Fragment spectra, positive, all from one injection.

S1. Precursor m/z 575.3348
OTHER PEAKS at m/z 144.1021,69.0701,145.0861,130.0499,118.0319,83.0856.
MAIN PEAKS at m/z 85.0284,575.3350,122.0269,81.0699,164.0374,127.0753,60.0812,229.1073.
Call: Small ions: 144.1021 C7H14NO2+, 127.0753 C7H11O2+, 85.0284 C4H5O2+, 81.0699 C6H9+, 60.0812 C3H10N+. Possible markers: 85.0284 (the acylcarnitine marker). No confident formula. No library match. RT 4.2 min.

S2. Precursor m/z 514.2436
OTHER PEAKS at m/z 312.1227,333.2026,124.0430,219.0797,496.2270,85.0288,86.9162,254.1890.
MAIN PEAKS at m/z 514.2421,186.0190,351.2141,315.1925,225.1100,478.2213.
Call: Precursor loses 2 H2O to 478.2213. Peaks explained: 351.2141 C18H32NaO5+, 333.2026 C18H30NaO4+, 315.1925 C18H28NaO3+, 312.1227 C13H23NNaO4S+, 225.1100 C10H18NaO4+, 124.0430 C3H10NO2S+. Best ion formula, uncertain: C23H41NNaO8S+. RT 4.3 min.

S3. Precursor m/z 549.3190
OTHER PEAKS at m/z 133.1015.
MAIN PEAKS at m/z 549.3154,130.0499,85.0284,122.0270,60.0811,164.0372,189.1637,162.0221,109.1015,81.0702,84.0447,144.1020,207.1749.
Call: Small ions: 130.0499 C5H8NO3+, 109.1015 C8H13+, 85.0284 C4H5O2+, 81.0702 C6H9+, 60.0811 C3H10N+. Possible markers: 85.0284 (the acylcarnitine marker). Candidate ion formulas, none certain: C26H49N2O8S+ (97% of fragment height). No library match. RT 4.3 min.

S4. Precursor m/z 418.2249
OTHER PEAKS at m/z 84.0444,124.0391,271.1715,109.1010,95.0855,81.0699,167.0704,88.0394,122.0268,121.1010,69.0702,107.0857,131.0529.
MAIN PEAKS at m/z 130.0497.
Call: Candidate ion formulas, none certain: C20H36NO6S+ (100% of fragment height). Under C20H36NO6S+: main product ions: 130.0497 C5H8NO3+, 124.0391 C6H6NO2+, 84.0444 C4H6NO+. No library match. RT 4.3 min.

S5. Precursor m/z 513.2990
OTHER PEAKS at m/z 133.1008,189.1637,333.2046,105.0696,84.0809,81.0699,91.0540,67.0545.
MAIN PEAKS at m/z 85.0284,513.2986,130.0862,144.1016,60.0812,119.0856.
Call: Candidate ion formulas, none certain: C26H45N2O6S+ (100% of fragment height). Under C26H45N2O6S+: assigned ions: 144.1016 C7H14NO2+, 133.1008 C10H13+, 130.0862 C6H12NO2+, 119.0856 C9H11+, 85.0284 C4H5O2+, 60.0812 C3H10N+. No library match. RT 4.4 min.

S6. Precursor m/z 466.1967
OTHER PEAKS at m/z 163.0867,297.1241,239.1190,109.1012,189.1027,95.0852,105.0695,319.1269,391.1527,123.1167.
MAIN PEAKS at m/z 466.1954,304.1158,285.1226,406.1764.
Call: Precursor loses C2H4O2 to 406.1764. Small ions: 123.1167 C9H15+, 109.1012 C8H13+, 105.0695 C8H9+, 95.0852 C7H11+. No confident formula. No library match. RT 4.4 min.

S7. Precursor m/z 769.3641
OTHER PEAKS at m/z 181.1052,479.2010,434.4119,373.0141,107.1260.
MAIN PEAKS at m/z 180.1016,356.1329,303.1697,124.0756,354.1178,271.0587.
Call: Fragments: 356.1329 C16H22NO8+, 303.1697 C17H23N2O3+, 180.1016 C10H14NO2+. Ion C39H53N4O12+, likely [M+H]+ of C39H52N4O12; structure open. Class: Tetrapyrroles and derivatives. RT 4.5 min.

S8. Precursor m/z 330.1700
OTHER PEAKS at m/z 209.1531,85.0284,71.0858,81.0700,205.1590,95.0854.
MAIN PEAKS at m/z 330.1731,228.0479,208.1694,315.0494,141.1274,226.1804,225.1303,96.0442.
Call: Small ions: 141.1274 C9H17O+, 96.0442 C5H6NO+, 85.0284 C4H5O2+, 81.0700 C6H9+, 71.0858 C5H11+. No confident formula. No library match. RT 4.5 min.

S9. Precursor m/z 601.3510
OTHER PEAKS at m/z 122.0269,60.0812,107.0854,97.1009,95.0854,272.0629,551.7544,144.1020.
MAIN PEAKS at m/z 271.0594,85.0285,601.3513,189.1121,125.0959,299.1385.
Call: Small ions: 125.0959 C8H13O+, 107.0854 C8H11+, 97.1009 C7H13+, 85.0285 C4H5O2+, 60.0812 C3H10N+. Possible markers: 85.0285 (the acylcarnitine marker). No confident formula. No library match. RT 4.6 min.

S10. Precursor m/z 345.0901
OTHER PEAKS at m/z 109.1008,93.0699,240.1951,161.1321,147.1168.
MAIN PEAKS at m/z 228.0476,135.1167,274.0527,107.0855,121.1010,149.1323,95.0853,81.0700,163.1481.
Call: Peaks explained: 274.0527 C14H12NO3S+, 228.0476 C13H10NOS+. Ion C17H17N2O4S+, likely [M+H]+ of C17H16N2O4S; structure open. RT 4.7 min.

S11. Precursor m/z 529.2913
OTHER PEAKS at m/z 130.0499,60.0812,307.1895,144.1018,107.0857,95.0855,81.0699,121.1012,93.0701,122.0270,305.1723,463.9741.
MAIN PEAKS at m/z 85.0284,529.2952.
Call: Best ion formula, uncertain: C29H46KO6+. Another ion of the same compound would help confirm this. RT 4.7 min.

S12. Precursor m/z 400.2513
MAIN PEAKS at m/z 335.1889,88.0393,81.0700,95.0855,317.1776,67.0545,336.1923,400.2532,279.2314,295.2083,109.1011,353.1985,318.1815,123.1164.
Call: Small ions: 109.1011 C8H13+, 95.0855 C7H11+, 88.0393 C3H6NO2+, 81.0700 C6H9+, 67.0545 C5H7+. No confident formula. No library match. RT 4.8 min.

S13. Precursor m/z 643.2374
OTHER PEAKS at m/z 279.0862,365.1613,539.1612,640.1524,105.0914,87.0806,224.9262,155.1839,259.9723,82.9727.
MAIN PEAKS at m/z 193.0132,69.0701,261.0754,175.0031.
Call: Small ions: 105.0914 C5H13O2+, 87.0806 C5H11O+, 69.0701 C5H9+. No confident formula. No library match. RT 5.1 min.

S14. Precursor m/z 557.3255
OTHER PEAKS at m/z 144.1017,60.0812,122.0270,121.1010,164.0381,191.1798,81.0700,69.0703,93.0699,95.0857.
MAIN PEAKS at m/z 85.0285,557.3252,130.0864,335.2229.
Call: Small ions: 144.1017 C7H14NO2+, 130.0864 C6H12NO2+, 121.1010 C9H13+, 85.0285 C4H5O2+, 60.0812 C3H10N+. Possible markers: 85.0285 (the acylcarnitine marker). No confident formula. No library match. RT 5.3 min.

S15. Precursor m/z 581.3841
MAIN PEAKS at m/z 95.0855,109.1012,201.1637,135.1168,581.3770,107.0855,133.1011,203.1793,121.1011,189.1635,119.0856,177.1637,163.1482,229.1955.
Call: Small ions: 135.1168 C10H15+, 133.1011 C10H13+, 109.1012 C8H13+, 107.0855 C8H11+, 95.0855 C7H11+. Candidate ion formulas, none certain: C36H53O6+ (100% of fragment height). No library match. RT 5.3 min.

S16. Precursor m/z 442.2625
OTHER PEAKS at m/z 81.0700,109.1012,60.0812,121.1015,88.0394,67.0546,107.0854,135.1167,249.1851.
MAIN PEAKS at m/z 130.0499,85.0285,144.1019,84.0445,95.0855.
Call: Small ions: 144.1019 C7H14NO2+, 130.0499 C5H8NO3+, 95.0855 C7H11+, 85.0285 C4H5O2+, 84.0445 C4H6NO+. Possible markers: 85.0285 (the acylcarnitine marker), 84.0445 (glutamate or glutamine fragment). Candidate ion formulas, none certain: C23H40NO5S+ (100% of fragment height). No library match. RT 5.4 min.

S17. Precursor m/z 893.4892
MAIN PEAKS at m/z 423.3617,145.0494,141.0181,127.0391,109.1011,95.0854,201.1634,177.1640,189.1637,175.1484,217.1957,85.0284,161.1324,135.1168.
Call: Main product ions: 423.3617 C30H47O+, 145.0494 C6H9O4+, 141.0181 C6H5O4+, 127.0391 C6H7O3+, 109.1011 C8H13+, 95.0854 C7H11+. Best ion formula, uncertain: C47H73O16+. RT 5.4 min.

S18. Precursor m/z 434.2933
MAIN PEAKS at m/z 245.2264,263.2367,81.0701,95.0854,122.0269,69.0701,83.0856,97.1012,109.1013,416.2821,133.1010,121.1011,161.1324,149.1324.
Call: Precursor loses H2O to 416.2821. Candidate ion formulas, none certain: C22H44NO5S+ (93% of fragment height). If right, neutral C22H43NO5S, [M+H]+. Under C22H44NO5S+: assigned ions: 263.2367 C18H31O+, 95.0854 C7H11+, 81.0701 C6H9+. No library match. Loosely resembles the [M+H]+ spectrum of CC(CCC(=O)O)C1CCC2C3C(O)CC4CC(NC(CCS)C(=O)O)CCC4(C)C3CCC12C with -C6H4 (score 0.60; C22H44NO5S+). RT 5.5 min.

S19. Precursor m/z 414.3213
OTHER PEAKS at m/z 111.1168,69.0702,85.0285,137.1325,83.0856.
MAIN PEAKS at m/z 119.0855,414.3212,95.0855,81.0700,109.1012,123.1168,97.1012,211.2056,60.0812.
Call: Peaks explained: 119.0855 C9H11+, 95.0855 C7H11+, 81.0700 C6H9+. Ion formula C23H44NO5+; adduct and structure open. RT 5.8 min.

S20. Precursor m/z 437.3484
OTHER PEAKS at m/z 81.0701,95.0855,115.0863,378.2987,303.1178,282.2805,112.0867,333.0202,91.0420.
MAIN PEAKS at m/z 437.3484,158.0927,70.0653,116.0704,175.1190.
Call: Assigned ions: 175.1190 C6H15N4O2+, 158.0927 C6H12N3O2+, 116.0704 C5H10NO2+, 95.0855 C7H11+, 81.0701 C6H9+, 70.0653 C4H8N+. Likely the lipid FA 18:2 amide of arginine (C24H44N4O3, [M+H]+). RT 5.9 min.

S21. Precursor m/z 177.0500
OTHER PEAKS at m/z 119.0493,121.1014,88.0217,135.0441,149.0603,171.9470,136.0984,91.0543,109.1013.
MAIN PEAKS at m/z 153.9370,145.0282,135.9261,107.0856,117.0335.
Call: Small ions: 91.0543 C7H7+. No confident formula. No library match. RT 8.4 min.

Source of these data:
Organism or sample type: Mus musculus
Acquired on: Q Exactive
Study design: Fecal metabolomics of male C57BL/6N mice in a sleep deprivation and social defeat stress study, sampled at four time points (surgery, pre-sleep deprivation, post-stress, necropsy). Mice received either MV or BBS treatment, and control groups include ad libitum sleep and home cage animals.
Material: stool
Method: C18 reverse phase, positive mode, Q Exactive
Extract: methanol-water (1:1)
Time: surgery
Strain: C57BL/6N
Sleep: ad libitum
Latitude and longitude as deposited: 42.06 N, 87.67 W
Treatment: MV
Title: ONR Primary - Stool
